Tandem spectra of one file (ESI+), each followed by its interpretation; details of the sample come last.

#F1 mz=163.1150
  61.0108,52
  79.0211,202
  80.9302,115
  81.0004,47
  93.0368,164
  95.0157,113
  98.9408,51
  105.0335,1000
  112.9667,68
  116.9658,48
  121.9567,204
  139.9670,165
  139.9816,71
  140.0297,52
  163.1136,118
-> Ion formula probably C8H19OS+. This spectrum alone may not be enough to confirm it. Much of the strong signal is not assigned to this ion. Retention time: 253 s.

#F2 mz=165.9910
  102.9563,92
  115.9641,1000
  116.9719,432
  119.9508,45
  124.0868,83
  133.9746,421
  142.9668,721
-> Reads as inorganic or metal-containing ion. Retention time: 255 s.

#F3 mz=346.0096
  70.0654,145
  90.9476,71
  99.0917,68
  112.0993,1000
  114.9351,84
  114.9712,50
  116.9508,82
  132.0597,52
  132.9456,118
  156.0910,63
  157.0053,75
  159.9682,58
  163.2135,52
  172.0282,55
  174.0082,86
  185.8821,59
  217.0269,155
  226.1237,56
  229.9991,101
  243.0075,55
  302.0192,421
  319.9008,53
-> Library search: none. No formula scored well. Mass differences fit CO2 to 302.0192. Low-mass fragments fit 99.0917 C5H11N2+, 70.0654 C4H8N+. Retention time: 223 s.

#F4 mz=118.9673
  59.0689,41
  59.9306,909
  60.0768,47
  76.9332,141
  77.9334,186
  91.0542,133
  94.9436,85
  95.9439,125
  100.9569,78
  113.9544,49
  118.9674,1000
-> Reads as inorganic or metal-containing ion. Retention time: 246 s.

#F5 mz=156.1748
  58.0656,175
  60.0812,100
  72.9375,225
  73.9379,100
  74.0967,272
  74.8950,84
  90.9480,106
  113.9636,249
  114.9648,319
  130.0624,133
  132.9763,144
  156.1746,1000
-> Ion formula probably C10H22N+. Retention time: 186 s.

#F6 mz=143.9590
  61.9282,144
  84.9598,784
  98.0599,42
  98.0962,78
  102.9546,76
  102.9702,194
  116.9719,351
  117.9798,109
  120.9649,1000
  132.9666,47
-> Reads as inorganic or metal-containing ion. Retention time: 244 s.

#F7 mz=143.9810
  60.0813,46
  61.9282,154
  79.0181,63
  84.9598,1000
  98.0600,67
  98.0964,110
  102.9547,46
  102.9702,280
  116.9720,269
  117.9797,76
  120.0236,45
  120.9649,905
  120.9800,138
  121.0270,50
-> Reads as inorganic or metal-containing ion. Retention time: 240 s.

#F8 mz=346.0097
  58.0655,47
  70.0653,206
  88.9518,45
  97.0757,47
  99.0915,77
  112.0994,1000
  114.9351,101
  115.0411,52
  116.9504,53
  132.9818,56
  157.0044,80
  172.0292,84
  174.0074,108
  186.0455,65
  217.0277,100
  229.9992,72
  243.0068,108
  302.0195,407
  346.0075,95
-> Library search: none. No formula scored well. Mass differences fit CO2 to 302.0195. Low-mass fragments fit 99.0915 C5H11N2+, 70.0653 C4H8N+. Possible markers: 70.0653 (proline immonium). Retention time: 246 s.

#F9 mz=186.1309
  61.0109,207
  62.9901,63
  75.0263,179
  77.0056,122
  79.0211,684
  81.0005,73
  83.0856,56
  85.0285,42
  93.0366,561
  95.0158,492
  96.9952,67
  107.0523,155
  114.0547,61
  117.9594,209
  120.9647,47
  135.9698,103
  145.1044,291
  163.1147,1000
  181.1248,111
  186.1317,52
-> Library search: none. No formula scored well. Low-mass fragments fit 83.0856 C6H11+. Retention time: 252 s.

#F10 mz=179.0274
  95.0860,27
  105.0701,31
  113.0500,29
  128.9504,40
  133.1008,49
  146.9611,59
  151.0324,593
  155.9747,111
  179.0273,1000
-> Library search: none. Candidate ion formulas, none certain: C8H7N2OS+ (34% of fragment height). Mass differences fit CO to 151.0324. Retention time: 203 s.

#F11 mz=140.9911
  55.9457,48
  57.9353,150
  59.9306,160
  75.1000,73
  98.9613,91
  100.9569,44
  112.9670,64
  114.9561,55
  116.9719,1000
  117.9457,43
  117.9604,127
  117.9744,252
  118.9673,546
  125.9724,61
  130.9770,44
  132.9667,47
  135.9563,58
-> Reads as inorganic or metal-containing ion. Retention time: 258 s.

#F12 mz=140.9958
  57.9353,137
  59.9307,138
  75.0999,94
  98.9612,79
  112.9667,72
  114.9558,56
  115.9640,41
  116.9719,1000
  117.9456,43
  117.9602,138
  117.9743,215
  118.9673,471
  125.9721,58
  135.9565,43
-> Reads as inorganic or metal-containing ion. Retention time: 261 s.

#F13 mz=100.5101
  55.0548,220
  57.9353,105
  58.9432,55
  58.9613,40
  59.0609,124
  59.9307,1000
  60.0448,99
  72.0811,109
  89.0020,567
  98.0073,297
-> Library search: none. No formula scored well. Retention time: 240 s.

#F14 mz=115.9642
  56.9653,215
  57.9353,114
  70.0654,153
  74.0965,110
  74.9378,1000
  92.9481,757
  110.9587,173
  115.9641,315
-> Reads as inorganic or metal-containing ion. Retention time: 227 s.

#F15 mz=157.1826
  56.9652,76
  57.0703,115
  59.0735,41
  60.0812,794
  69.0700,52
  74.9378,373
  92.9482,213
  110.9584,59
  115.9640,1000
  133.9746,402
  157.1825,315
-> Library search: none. No formula scored well. Retention time: 221 s.

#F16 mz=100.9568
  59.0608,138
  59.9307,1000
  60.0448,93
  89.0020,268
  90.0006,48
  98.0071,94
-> Reads as inorganic or metal-containing ion. Retention time: 251 s.

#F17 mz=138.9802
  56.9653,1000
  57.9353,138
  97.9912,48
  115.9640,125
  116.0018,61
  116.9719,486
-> Reads as inorganic or metal-containing ion. Retention time: 241 s.

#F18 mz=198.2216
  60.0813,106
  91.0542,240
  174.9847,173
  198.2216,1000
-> C13H28N+; most likely C13H27N as [M+H]+. No structure assigned. Retention time: 183 s.

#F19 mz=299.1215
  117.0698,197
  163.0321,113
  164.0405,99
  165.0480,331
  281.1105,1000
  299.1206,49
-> Tentatively Cc1ccc2nc(SCC(C)(O)c3ccccc3)[nH]c2c1 (C17H18N2OS, [M+H]+). Likely class: Benzimidazoles. Retention time: 218 s.
Peaks:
117.0698 C9H9+
163.0321 C8H7N2S+
165.0480 C8H9N2S+
281.1105 C17H17N2S+ loss of H2O
299.1206 C17H19N2OS+ precursor
Ranked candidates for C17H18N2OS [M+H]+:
Cc1ccc2nc(SCC(C)(O)c3ccccc3)[nH]c2c1 0.61
something else 0.39

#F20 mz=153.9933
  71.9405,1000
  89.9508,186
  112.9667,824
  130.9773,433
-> Reads as inorganic or metal-containing ion. Retention time: 253 s.

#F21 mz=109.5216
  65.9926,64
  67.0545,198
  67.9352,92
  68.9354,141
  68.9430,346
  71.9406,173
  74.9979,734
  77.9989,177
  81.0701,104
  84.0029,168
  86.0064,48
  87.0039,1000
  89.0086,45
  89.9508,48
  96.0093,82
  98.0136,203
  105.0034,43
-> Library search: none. No formula scored well. Retention time: 256 s.

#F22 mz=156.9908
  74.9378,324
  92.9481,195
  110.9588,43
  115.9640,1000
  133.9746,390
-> Reads as inorganic or metal-containing ion. Retention time: 232 s.

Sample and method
Source given for the study: environmental samples
Acquired on: Q Exactive
Method: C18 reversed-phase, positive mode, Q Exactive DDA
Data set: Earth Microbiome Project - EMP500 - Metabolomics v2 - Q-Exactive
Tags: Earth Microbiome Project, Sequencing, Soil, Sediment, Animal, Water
